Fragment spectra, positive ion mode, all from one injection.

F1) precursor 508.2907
strong (>30%): 74.0970 [C4H12N+]
medium (5-30%): 57.0706 [C4H9+]
weak (<5%): 192.9399
-> Ion formula probably C27H42NO8+. Estimated probability 0.71. Observed at 426 s.

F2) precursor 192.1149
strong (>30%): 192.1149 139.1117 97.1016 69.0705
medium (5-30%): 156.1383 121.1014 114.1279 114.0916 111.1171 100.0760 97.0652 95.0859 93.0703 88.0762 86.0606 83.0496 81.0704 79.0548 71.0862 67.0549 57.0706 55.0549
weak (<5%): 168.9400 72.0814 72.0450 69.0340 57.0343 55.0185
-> Precursor loses HCl to 156.1383. Small ions: 156.1383 C9H18NO+, 139.1117 C9H15O+, 121.1014 C9H13+, 114.1279 C7H16N+, 114.0916 C6H12NO+, 111.1171 C8H15+, 100.0760 C5H10NO+, 97.1016 C7H13+, 97.0652 C6H9O+, 95.0859 C7H11+, 93.0703 C7H9+, 88.0762 C4H10NO+, 86.0606 C4H8NO+, 83.0496 C5H7O+, 81.0704 C6H9+, 79.0548 C6H7+, 72.0814 C4H10N+, 71.0862 C5H11+, 69.0705 C5H9+. No confident formula. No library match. Observed at 416 s.

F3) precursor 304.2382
strong (>30%): 74.0970 [C4H12N+]
medium (5-30%): 218.1252 218.0981 57.0705 [C4H9+]
weak (<5%): 127.1532
-> Ion formula probably C18H30N3O+. Estimated probability 0.51. Observed at 415 s.

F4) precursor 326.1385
strong (>30%): 256.0967 [C15H14NO3+ loss of C4H6O] 239.0701 [C15H11O3+ loss of C4H9NO] 238.0862 [C15H12NO2+ loss of C4H8O2] 211.0752 [C14H11O2+] 195.0805 [C14H11O+] 167.0855 [C13H11+] 133.0523 [C8H7NO+•] 105.0338 [C7H5O+]
medium (5-30%): 221.0595 [C15H9O2+] 210.0911 [C14H12NO+] 194.0965 [C14H12N+] 137.0471 [C7H7NO2+•] 105.0575 [C7H7N+•] 74.0971 [C4H12N+] 71.0498 [C4H7O+]
weak (<5%): 227.1425 193.0639 182.0963 165.0700 53.0029
-> Ion C19H20NO4+, likely [M+H]+ of C19H19NO4; structure open. Estimated probability 0.85. Observed at 419 s.

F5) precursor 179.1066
strong (>30%): 179.1066 [precursor] 161.0959 [C11H13O+ loss of H2O] 133.1013 [C10H13+ loss of CH2O2] 107.0859 [C8H11+ loss of C3H4O2]
medium (5-30%): 155.9749 155.9333 151.1111 137.9229 137.0962 [C9H13O+ loss of C2H2O] 137.0594 [C8H9O2+ loss of C3H6] 135.1172 [C10H15+ loss of CO2] 133.0650 [C9H9O+ loss of C2H6O] 128.9508 121.0648 [C8H9O+ loss of C3H6O] 119.0857 [C9H11+ loss of C2H4O2] 109.0649 [C7H9O+ loss of C4H6O] 105.0701 [C8H9+ loss of C3H6O2] 96.9377 96.8966 93.0703 [C7H9+ loss of C4H6O2] 91.0545 [C7H7+ loss of C4H8O2] 59.0497 [C3H7O+]
weak (<5%): 161.1317 146.9614 142.9674 123.1174 [C9H15+ loss of C2O2] 95.0859 [C7H11+ loss of C4H4O2] 81.0704 [C6H9+ loss of C5H6O2]
-> Ion C11H15O2+, likely [M+H]+ of C11H14O2; structure open. Estimated probability 0.77. Observed at 412 s.

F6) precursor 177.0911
strong (>30%): 177.0909 [precursor] 159.0804 [C11H11O+ loss of H2O]
medium (5-30%): 153.9369 135.9262 131.0856 [C10H11+ loss of CH2O2] 128.9508 94.9001
weak (<5%): 171.9476 149.0957 146.9613 118.9675 107.0857 93.0703 91.0545 55.9350
-> Ion C11H13O2+, likely [M+H]+ of C11H12O2; structure open. Estimated probability 0.85. Observed at 429 s.

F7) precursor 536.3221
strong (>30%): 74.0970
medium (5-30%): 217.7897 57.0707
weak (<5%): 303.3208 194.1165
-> Small ions: 74.0970 C4H12N+. Formula candidates: C29H46NO8+ 0.19. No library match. Observed at 425 s.

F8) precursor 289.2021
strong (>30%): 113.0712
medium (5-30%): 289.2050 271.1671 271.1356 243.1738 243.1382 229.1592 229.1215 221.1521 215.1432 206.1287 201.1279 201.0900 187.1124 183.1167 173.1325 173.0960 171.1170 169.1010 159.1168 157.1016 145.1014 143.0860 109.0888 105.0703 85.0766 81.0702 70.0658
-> Small ions: 113.0712 C5H9N2O+, 85.0766 C4H9N2+, 81.0702 C6H9+. Formula candidates: C16H25N4O+ 0.40. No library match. Observed at 425 s.

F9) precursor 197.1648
strong (>30%): 112.0759 [C6H10NO+ loss of C5H11N]
medium (5-30%): 197.1655 [precursor] 182.1089 182.0730 179.1066 169.1013 109.1016 [C8H13+ loss of C3H8N2O] 107.0858 [C8H11+ loss of C3H10N2O] 95.0858 [C7H11+] 69.0705 [C5H9+]
weak (<5%): 161.0958 155.0849 151.1128 141.0546 137.0965 [C9H13O+ loss of C2H8N2] 133.1012 109.0650 [C7H9O+ loss of C4H12N2] 105.0702 105.0338 81.0700 [C6H9+] 67.0545 57.0707
-> Tentatively di(piperidin-1-yl)methanone, O=C(N1CCCCC1)N1CCCCC1 (C11H20N2O, [M+H]+). Estimated probability 0.69. Observed at 431 s.
Possible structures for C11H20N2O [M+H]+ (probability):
  di(piperidin-1-yl)methanone, O=C(N1CCCCC1)N1CCCCC1 0.69
  something else 0.31

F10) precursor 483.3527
strong (>30%): 59.0498 [C3H7O+]
medium (5-30%): 117.0913 [C6H13O2+] 74.0970 57.0342 [C3H5O+]
weak (<5%): 175.1324 75.1004 57.0706
-> Likely PPG (8), CC(O)COC(C)COC(C)COC(C)COC(C)COC(C)COC(C)COC(C)CO or a close isomer (C24H50O9, [M+H]+). Class: Organooxygen compounds. Estimated probability 0.78. Observed at 414 s.
Possible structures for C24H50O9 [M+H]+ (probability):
  PPG (8), CC(O)COC(C)COC(C)COC(C)COC(C)COC(C)COC(C)COC(C)CO 0.43
  CC(O)COC(C)COC(C)COC(C)COCC(C)OCC(C)OCC(C)OCC(C)O 0.06
  something else 0.51

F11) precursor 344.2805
strong (>30%): 74.0970 [C4H12N+]
medium (5-30%): 218.9395 57.0705 [C4H9+]
weak (<5%): 244.0152 238.1303 214.7969 195.2147
-> Ion formula probably C19H38NO4+. Estimated probability 0.61. Observed at 427 s.

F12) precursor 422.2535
strong (>30%): 74.0970 [C4H12N+]
medium (5-30%): 217.7644 57.0705 [C4H9+]
weak (<5%): 303.3427
-> Ion formula probably C23H36NO6+. A better scan would help confirm this. Estimated probability 0.72. Observed at 422 s.

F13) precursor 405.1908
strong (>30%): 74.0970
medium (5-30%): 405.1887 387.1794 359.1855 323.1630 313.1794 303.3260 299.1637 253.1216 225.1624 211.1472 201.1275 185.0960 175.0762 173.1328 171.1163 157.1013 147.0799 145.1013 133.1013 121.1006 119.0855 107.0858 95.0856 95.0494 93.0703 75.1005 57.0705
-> Ion formula C22H29O7+; adduct and structure open. Some main peaks are unassigned, so the spectrum may be mixed. Observed at 414 s.

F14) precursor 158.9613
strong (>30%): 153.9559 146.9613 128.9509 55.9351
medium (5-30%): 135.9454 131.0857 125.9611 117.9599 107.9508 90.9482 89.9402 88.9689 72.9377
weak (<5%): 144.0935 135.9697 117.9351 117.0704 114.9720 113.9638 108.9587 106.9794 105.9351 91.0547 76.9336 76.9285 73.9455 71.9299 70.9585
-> Reads as inorganic or metal-containing ion. Estimated probability 0.80. Observed at 418 s.

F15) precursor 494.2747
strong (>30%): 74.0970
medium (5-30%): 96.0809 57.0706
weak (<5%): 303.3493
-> Small ions: 96.0809 C6H10N+, 74.0970 C4H12N+. Formula candidates: C26H40NO8+ 0.57. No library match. Observed at 423 s.

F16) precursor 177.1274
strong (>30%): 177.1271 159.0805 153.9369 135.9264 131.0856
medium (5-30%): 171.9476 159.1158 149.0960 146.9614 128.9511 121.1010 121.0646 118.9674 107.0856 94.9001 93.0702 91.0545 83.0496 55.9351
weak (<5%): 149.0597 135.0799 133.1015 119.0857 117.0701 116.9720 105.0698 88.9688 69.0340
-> Ion C12H17O+, likely [M+H]+ of C12H16O; structure open. Some main peaks are unassigned, so the spectrum may be mixed. Observed at 428 s.

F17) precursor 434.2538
strong (>30%): 74.0970 [C4H12N+]
medium (5-30%): 57.0705 [C4H9+]
weak (<5%): 350.3409
-> Ion formula probably C24H36NO6+. Estimated probability 0.57. Observed at 423 s.

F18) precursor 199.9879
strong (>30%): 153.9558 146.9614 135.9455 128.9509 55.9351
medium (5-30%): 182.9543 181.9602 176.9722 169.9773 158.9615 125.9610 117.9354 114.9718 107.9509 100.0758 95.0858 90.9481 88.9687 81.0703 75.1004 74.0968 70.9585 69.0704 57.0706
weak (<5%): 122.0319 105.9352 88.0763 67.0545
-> Reads as inorganic or metal-containing ion. Estimated probability 0.80. Observed at 421 s.

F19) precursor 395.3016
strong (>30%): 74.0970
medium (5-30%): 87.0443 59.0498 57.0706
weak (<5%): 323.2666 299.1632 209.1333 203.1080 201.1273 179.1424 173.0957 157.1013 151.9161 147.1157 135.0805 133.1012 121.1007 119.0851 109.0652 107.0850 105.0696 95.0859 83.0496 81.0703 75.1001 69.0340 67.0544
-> Small ions: 87.0443 C4H7O2+, 74.0970 C4H12N+. Formula candidates: C21H39N4O3+ 0.16. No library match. Observed at 413 s.

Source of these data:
Source given for the study: environmental samples
Acquired on: Q Exactive
Study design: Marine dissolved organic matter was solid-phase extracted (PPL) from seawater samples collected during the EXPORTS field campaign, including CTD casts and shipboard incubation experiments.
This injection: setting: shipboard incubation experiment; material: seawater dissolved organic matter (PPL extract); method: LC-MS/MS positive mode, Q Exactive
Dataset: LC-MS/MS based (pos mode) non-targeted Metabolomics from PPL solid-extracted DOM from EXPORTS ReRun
Tags: dom, EXPORTS, Marine Metabolomics
